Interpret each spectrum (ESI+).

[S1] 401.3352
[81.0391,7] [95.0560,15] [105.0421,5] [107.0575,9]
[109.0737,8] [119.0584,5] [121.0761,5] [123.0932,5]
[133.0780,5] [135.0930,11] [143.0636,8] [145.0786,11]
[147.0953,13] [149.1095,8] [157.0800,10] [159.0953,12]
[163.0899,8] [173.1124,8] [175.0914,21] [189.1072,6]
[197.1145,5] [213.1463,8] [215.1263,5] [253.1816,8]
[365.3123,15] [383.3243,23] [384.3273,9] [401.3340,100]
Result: Losses from the precursor: H2O to 383.3243, 2 H2O to 365.3123. Low-mass fragments fit 121.0761 C7H9N2+. Elutes at 399 s.

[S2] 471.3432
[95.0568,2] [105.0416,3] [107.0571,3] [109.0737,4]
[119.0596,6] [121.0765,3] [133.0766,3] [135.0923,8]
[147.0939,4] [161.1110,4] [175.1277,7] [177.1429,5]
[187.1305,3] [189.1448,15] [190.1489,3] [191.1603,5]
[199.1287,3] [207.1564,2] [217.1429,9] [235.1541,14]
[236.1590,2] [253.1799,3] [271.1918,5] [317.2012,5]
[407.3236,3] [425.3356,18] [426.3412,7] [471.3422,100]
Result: Low-mass fragments fit 121.0765 C7H9N2+. Elutes at 308 s.

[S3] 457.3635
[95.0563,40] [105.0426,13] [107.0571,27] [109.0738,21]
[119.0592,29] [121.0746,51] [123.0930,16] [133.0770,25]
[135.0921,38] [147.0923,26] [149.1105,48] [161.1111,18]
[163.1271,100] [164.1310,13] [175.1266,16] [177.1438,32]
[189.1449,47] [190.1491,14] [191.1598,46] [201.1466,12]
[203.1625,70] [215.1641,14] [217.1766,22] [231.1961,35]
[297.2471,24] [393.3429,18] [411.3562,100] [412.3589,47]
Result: Losses from the precursor: CH2O2 to 411.3562. Low-mass fragments fit 135.0921 C8H11N2+. Elutes at 354 s.

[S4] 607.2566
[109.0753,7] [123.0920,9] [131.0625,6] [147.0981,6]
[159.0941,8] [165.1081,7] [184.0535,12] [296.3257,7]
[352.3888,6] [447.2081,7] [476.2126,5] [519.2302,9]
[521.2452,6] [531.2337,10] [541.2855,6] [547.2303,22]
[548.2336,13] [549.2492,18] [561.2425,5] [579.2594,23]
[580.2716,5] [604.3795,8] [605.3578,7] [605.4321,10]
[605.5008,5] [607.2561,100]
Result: Ion formula probably C35H35N4O6+. Elutes at 347 s.

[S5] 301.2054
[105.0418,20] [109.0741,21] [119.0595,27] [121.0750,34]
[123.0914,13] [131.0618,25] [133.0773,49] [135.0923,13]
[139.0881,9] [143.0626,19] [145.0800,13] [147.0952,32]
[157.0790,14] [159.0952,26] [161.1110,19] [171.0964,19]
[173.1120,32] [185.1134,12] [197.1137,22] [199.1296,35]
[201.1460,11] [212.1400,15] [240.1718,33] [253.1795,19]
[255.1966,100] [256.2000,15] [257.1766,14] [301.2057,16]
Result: Low-mass fragments fit 123.0914 C7H11N2+. Elutes at 277 s.

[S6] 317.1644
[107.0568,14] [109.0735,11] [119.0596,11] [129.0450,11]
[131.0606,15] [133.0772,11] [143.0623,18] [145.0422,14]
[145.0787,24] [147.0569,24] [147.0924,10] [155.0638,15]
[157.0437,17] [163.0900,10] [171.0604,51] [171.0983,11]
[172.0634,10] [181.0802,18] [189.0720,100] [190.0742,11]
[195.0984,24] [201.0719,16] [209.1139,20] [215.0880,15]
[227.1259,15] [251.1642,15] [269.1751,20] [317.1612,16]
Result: Low-mass fragments fit 131.0606 C8H7N2+, 129.0450 C8H5N2+. Elutes at 233 s.

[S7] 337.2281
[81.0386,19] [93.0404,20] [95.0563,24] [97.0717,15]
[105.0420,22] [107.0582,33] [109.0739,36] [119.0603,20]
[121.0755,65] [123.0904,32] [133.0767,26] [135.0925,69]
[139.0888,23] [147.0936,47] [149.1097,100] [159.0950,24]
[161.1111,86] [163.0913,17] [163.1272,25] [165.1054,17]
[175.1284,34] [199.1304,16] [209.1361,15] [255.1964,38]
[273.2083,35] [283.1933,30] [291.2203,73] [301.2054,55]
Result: Losses from the precursor: 2 H2O to 301.2054. Low-mass fragments fit 119.0603 C7H7N2+. Elutes at 282 s.

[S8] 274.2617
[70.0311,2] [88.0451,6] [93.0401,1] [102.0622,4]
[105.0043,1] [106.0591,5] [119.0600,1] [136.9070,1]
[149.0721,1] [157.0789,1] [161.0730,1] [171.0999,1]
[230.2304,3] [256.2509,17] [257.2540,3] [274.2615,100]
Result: Losses from the precursor: H2O to 256.2509. Elutes at 256 s.

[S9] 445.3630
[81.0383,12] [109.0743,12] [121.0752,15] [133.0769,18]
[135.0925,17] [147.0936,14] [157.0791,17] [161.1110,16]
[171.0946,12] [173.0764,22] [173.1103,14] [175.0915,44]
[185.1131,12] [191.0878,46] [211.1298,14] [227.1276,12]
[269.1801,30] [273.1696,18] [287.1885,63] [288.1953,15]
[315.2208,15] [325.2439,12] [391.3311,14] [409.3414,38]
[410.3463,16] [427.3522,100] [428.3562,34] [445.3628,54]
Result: Losses from the precursor: H2O to 427.3522, 2 H2O to 409.3414, 3 H2O to 391.3311. Elutes at 328 s.

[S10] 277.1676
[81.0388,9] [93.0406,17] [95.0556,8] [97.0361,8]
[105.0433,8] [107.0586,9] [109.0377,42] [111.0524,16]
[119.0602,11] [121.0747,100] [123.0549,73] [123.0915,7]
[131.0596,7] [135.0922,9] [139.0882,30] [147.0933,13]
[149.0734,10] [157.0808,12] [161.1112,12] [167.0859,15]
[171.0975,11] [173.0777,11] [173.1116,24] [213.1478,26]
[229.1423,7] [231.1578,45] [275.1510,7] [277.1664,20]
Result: Low-mass fragments fit 167.0859 C13H11+, 123.0915 C7H11N2+, 119.0602 C7H7N2+. Elutes at 238 s.

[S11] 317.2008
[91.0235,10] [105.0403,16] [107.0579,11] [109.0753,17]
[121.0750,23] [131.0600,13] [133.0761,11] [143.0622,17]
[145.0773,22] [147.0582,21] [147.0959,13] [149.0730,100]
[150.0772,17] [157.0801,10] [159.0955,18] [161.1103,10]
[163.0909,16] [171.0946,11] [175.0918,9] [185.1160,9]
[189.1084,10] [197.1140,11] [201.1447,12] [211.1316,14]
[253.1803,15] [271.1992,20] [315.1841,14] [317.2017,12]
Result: Low-mass fragments fit 133.0761 C8H9N2+, 131.0600 C8H7N2+. Elutes at 261 s.

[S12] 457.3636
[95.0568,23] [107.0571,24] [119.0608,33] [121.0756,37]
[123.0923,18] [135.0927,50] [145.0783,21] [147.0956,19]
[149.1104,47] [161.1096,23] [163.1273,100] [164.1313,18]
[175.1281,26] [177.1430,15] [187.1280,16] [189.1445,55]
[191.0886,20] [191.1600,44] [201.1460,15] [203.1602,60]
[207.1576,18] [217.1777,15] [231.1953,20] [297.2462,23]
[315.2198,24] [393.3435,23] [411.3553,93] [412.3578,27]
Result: Low-mass fragments fit 121.0756 C7H9N2+, 119.0608 C7H7N2+. Elutes at 355 s.

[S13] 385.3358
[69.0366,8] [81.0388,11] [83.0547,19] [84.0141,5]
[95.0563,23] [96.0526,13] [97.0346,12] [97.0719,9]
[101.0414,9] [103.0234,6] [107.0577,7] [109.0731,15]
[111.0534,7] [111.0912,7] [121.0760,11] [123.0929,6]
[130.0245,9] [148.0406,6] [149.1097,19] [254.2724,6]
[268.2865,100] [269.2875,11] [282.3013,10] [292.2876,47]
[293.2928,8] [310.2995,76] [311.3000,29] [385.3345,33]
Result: Low-mass fragments fit 121.0760 C7H9N2+, 111.0912 C6H11N2+. Elutes at 326 s.

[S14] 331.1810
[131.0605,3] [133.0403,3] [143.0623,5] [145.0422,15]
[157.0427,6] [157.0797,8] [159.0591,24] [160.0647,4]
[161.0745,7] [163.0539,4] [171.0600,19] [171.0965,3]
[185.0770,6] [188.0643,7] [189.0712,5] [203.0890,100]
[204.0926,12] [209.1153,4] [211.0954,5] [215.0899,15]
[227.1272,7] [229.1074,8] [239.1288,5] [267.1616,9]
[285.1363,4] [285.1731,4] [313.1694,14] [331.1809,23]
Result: Losses from the precursor: H2O to 313.1694. Formula candidates: C14H27N4O3S+ (53% of fragment height). If right, neutral C14H26N4O3S, [M+H]+. Under C14H27N4O3S+: main product ions: 313.1694 C14H25N4O2S+, 161.0745 C6H13N2OS+, 159.0591 C6H11N2OS+, 157.0797 C7H13N2S+, 157.0427 C6H9N2OS+, 145.0422 C5H9N2OS+. Elutes at 239 s.

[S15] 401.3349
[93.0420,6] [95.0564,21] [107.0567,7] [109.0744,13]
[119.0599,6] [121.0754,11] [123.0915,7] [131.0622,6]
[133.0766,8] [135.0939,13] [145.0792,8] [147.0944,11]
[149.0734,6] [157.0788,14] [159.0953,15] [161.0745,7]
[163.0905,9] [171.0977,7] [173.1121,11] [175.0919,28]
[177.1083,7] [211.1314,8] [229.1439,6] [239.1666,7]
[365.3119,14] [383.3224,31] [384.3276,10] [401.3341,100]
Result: Losses from the precursor: H2O to 383.3224, 2 H2O to 365.3119. Low-mass fragments fit 123.0915 C7H11N2+, 119.0599 C7H7N2+. Elutes at 398 s.

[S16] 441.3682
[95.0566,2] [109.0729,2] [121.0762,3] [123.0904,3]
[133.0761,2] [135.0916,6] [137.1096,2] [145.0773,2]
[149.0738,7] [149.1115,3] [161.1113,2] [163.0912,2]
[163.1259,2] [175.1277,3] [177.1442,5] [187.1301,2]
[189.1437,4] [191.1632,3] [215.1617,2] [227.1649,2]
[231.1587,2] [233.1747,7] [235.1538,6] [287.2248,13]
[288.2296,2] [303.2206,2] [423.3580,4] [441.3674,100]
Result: Low-mass fragments fit 135.0916 C8H11N2+, 133.0761 C8H9N2+, 121.0762 C7H9N2+. Elutes at 396 s.

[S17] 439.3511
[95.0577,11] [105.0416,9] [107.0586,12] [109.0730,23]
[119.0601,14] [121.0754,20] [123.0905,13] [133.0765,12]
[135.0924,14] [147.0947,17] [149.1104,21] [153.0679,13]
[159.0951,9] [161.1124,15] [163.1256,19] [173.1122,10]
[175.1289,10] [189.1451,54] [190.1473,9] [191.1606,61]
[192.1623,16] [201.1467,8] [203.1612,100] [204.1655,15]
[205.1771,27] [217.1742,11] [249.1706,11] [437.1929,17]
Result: Low-mass fragments fit 119.0601 C7H7N2+. Elutes at 352 s.

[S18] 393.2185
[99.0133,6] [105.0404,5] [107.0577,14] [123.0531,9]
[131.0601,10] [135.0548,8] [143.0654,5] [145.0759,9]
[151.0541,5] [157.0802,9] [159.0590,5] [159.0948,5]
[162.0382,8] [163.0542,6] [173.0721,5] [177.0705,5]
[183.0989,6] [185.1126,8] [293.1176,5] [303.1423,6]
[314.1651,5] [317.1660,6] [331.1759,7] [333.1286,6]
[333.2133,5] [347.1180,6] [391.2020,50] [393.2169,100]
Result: Ion formula probably C24H29N2O3+. A better scan would help confirm this. Elutes at 224 s.

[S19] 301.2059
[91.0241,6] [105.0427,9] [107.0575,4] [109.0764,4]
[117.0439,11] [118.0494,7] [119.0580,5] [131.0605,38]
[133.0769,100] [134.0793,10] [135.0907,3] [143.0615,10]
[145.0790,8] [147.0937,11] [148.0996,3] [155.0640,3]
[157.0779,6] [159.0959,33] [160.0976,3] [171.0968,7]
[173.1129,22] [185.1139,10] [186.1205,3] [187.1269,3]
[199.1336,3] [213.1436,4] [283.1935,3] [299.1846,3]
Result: Unknown. Elutes at 328 s.

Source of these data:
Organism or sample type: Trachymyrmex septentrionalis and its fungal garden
MS platform: impact HD
This injection: latitude and longitude as deposited: 39.78 N, 74.63 W; material: fungus garden; chamber: top; extract: dichloromethane:methanol 2:1
Title: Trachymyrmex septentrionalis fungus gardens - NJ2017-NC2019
